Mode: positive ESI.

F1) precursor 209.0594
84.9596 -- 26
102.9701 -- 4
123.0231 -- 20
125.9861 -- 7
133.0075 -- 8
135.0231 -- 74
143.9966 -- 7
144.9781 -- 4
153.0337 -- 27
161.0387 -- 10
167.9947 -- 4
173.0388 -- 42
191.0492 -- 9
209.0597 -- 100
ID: Neutral losses: H2O to 191.0492, 2 H2O to 173.0388. Formula candidates: C14H9O2+, score 0.89. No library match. Eluted at 806 s.

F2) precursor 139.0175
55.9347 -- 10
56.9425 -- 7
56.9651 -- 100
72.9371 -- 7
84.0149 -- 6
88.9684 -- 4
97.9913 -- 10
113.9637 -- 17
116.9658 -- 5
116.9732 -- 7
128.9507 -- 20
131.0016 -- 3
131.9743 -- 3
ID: Likely calcium adduct ion: CaC4H7N2O+. Eluted at 806 s.

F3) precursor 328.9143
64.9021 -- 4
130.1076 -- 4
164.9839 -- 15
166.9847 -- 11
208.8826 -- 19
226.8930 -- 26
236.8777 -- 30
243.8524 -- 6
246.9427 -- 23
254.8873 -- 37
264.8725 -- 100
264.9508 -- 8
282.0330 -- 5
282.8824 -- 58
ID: Reads as inorganic or metal-containing ion. Eluted at 805 s.

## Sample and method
Source: Equus quagga boehmi
MS platform: Q Exactive
This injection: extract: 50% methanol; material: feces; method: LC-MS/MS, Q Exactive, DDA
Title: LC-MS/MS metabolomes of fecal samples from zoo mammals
Tags: Feces
